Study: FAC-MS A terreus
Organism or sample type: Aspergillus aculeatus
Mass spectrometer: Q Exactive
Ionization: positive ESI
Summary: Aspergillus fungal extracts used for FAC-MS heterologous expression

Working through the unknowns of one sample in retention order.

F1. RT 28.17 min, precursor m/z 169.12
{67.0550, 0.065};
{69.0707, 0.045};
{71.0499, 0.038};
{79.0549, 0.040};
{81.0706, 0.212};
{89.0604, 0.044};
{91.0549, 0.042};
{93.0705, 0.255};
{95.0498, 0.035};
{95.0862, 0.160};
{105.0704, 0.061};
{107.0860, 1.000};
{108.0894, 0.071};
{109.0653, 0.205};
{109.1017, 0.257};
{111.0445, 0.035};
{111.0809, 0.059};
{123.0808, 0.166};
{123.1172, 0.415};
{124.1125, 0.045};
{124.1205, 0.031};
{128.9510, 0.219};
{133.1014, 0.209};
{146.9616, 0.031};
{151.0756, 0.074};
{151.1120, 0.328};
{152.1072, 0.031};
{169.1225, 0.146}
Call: Fragments with one fitting formula: 123.0808 C8H11O+, 111.0809 C7H11O+, 109.0653 C7H9O+, 95.0862 C7H11+, 93.0705 C7H9+. No formula scored well. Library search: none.

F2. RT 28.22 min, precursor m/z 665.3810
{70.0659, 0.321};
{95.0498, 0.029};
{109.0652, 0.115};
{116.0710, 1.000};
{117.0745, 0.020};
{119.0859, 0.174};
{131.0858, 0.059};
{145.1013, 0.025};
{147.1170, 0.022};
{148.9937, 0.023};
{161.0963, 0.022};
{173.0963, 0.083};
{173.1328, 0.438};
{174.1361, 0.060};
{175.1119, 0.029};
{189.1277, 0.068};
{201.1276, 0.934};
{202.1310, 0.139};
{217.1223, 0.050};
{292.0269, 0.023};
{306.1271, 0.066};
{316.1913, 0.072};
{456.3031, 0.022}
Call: Fragments with one fitting formula: 131.0858 C10H11+, 119.0859 C9H11+, 116.0710 C5H10NO2+, 109.0652 C7H9O+, 70.0659 C4H8N+. Possible markers: 70.0659 (proline immonium). No formula scored well. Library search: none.

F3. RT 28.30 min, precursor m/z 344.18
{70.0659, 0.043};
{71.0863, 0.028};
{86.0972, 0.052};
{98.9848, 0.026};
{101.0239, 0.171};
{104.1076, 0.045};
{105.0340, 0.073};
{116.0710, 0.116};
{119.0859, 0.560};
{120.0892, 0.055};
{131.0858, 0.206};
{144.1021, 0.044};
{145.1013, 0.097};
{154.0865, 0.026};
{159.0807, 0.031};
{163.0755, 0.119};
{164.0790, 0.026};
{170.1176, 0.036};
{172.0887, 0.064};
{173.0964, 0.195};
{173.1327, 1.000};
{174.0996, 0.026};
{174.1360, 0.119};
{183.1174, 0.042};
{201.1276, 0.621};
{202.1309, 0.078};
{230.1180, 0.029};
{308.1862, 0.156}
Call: Fragments with one fitting formula: 145.1013 C11H13+, 131.0858 C10H11+, 119.0859 C9H11+, 116.0710 C5H10NO2+, 101.0239 C4H5O3+, 86.0972 C5H12N+. No formula scored well. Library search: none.

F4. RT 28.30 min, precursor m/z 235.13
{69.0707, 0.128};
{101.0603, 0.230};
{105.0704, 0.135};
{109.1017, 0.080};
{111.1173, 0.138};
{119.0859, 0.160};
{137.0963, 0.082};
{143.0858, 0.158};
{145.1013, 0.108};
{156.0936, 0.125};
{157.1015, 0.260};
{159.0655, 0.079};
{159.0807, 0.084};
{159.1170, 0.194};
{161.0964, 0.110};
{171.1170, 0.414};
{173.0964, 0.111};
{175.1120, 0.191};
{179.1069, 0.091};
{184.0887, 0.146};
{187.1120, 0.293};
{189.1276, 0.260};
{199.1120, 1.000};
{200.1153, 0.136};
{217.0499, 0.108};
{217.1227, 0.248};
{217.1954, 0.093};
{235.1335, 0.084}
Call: Fragments with one fitting formula: 111.1173 C8H15+, 109.1017 C8H13+, 101.0603 C5H9O2+, 69.0707 C5H9+. No formula scored well. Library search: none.

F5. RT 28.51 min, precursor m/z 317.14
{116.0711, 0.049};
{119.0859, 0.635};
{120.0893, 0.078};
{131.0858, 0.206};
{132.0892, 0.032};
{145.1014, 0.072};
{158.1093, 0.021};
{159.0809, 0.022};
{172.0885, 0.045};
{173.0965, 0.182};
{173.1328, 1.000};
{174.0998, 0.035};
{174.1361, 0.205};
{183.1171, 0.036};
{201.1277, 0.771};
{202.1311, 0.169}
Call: Fragments with one fitting formula: 145.1014 C11H13+, 131.0858 C10H11+, 119.0859 C9H11+. No formula scored well. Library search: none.

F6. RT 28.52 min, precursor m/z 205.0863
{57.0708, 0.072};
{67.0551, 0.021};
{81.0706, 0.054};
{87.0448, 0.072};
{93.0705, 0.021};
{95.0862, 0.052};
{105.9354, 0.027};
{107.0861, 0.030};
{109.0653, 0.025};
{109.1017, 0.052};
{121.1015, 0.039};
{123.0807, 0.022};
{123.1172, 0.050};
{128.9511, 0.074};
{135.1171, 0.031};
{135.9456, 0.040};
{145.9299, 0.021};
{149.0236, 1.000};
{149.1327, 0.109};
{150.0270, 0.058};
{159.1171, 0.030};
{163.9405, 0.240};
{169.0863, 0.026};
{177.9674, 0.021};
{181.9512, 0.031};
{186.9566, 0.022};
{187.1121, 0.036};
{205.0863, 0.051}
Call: Fragments with one fitting formula: 95.0862 C7H11+, 87.0448 C4H7O2+, 81.0706 C6H9+, 57.0708 C4H9+. No formula scored well. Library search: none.

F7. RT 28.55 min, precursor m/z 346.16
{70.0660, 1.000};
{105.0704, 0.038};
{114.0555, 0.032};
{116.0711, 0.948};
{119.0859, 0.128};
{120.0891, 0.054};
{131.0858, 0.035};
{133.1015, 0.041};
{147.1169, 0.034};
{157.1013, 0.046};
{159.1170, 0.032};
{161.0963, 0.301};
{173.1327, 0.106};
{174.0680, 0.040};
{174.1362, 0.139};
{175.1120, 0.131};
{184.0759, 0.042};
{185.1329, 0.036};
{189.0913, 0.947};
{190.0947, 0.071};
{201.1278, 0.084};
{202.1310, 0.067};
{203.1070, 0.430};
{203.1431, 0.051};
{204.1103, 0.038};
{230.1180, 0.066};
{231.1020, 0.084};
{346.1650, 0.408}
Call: Fragments with one fitting formula: 119.0859 C9H11+, 116.0711 C5H10NO2+, 70.0660 C4H8N+. Possible markers: 70.0660 (proline immonium). No formula scored well. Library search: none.

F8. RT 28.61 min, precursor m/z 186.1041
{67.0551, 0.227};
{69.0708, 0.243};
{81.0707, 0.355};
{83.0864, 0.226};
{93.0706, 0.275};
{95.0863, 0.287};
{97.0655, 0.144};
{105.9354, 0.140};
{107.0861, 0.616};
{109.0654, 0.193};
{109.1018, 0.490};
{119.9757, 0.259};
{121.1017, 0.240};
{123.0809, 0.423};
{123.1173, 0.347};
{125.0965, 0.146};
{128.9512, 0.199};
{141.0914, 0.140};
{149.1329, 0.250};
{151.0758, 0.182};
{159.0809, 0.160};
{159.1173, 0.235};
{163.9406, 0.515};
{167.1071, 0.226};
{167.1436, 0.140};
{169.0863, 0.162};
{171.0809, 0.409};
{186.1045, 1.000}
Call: Fragments with one fitting formula: 123.1173 C9H15+, 121.1017 C9H13+, 109.1018 C8H13+, 109.0654 C7H9O+, 107.0861 C8H11+, 95.0863 C7H11+, 93.0706 C7H9+, 83.0864 C6H11+, 81.0707 C6H9+, 69.0708 C5H9+, 67.0551 C5H7+. No formula scored well. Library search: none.

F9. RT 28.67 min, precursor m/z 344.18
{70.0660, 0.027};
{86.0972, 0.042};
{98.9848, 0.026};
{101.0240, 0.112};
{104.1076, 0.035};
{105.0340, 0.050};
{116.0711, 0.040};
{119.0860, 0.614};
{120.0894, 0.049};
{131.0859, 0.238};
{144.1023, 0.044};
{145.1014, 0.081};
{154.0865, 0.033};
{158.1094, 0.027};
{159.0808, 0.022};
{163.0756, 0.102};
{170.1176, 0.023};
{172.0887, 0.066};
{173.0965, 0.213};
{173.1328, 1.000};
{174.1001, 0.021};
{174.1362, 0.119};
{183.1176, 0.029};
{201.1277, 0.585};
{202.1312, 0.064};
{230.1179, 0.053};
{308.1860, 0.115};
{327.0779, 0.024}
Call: Fragments with one fitting formula: 145.1014 C11H13+, 131.0859 C10H11+, 119.0860 C9H11+, 101.0240 C4H5O3+. No formula scored well. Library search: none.

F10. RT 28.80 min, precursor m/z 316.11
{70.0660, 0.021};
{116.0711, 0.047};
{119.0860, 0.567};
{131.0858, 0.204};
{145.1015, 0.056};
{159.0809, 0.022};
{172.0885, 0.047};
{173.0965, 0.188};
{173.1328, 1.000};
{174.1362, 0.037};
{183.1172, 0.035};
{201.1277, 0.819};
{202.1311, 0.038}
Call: Fragments with one fitting formula: 145.1015 C11H13+, 131.0858 C10H11+, 119.0860 C9H11+. No formula scored well. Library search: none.

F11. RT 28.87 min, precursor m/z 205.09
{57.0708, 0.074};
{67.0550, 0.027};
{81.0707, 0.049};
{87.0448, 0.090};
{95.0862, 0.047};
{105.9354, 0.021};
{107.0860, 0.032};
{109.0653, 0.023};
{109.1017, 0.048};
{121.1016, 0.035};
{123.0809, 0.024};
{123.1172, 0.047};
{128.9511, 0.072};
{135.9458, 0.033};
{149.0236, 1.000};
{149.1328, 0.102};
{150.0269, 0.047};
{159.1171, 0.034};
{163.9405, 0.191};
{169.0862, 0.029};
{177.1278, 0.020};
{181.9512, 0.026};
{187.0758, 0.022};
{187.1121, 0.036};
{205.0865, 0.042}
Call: Fragments with one fitting formula: 87.0448 C4H7O2+, 57.0708 C4H9+. No formula scored well. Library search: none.

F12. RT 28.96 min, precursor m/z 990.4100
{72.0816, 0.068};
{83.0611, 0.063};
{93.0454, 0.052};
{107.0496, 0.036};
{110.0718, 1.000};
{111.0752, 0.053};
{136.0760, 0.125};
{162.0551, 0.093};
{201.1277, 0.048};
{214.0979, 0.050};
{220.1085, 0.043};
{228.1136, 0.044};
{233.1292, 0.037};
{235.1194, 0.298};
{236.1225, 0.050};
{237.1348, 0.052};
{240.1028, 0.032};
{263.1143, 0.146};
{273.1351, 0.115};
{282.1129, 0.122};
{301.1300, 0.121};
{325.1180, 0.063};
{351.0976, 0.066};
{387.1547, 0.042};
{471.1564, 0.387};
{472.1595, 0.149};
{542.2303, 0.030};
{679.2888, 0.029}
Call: Fragments with one fitting formula: 136.0760 C8H10NO+, 110.0718 C5H8N3+, 93.0454 C5H5N2+, 83.0611 C4H7N2+, 72.0816 C4H10N+. Possible markers: 110.0718 (histidine immonium). No formula scored well. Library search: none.

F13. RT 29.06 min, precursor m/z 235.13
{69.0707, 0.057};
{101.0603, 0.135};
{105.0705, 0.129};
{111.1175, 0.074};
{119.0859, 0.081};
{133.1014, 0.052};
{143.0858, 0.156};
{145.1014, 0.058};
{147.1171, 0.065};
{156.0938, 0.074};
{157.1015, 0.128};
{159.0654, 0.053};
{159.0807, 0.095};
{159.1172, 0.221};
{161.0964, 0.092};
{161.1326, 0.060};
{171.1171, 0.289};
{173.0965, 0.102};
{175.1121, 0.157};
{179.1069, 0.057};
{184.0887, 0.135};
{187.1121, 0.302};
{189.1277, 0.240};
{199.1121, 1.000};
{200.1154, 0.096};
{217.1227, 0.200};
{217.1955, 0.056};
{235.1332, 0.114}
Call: Fragments with one fitting formula: 111.1175 C8H15+, 101.0603 C5H9O2+, 69.0707 C5H9+. No formula scored well. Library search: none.

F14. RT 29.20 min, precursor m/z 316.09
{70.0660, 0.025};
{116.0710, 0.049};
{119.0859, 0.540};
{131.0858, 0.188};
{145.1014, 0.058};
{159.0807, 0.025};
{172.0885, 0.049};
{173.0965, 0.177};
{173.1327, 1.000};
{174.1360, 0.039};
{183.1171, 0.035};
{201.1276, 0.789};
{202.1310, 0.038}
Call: No formula scored well. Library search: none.

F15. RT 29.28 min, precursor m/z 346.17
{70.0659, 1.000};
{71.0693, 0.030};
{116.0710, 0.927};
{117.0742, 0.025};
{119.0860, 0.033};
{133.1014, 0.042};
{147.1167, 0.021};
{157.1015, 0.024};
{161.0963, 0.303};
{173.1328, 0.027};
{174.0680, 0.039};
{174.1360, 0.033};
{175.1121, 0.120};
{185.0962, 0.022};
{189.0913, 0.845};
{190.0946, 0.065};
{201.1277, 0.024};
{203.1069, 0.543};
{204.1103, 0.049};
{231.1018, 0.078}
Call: Fragments with one fitting formula: 116.0710 C5H10NO2+, 70.0659 C4H8N+. Possible markers: 70.0659 (proline immonium). No formula scored well. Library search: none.

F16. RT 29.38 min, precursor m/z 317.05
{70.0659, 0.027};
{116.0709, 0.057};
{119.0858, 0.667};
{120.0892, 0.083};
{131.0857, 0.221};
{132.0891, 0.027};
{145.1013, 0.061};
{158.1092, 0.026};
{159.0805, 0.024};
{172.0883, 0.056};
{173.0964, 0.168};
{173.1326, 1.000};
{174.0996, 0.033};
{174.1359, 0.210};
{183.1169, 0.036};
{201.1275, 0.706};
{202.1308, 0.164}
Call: Fragments with one fitting formula: 116.0709 C5H10NO2+. No formula scored well. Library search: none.

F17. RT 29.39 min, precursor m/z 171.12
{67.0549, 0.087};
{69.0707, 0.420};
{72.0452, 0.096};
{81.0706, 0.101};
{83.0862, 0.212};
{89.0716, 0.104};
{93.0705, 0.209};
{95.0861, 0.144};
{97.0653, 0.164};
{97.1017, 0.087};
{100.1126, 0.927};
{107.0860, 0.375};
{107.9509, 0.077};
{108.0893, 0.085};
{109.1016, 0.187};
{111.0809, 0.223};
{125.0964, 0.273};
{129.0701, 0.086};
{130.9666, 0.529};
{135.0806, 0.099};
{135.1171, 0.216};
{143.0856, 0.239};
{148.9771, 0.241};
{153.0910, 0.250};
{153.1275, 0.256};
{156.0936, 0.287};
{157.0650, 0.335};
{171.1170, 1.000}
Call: Fragments with one fitting formula: 109.1016 C8H13+, 97.1017 C7H13+, 95.0861 C7H11+, 83.0862 C6H11+, 81.0706 C6H9+, 69.0707 C5H9+, 67.0549 C5H7+. No formula scored well. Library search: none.

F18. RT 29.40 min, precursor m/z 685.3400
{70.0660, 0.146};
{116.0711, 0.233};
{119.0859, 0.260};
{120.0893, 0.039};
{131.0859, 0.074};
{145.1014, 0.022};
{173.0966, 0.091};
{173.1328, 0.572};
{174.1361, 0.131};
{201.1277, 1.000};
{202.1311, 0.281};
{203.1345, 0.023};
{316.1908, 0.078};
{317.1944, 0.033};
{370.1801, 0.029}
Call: Fragments with one fitting formula: 131.0859 C10H11+, 119.0859 C9H11+, 116.0711 C5H10NO2+, 70.0660 C4H8N+. No formula scored well. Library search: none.

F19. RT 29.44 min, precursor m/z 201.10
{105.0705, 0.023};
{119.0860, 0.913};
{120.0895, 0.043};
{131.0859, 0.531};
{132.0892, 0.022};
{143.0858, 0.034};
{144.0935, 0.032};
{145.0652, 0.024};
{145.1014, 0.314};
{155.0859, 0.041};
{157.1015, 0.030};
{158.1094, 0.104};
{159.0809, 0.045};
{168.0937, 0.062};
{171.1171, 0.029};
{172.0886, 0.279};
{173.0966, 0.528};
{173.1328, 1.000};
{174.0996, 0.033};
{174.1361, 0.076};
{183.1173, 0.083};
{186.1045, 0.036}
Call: Fragments with one fitting formula: 131.0859 C10H11+, 119.0860 C9H11+. No formula scored well. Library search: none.
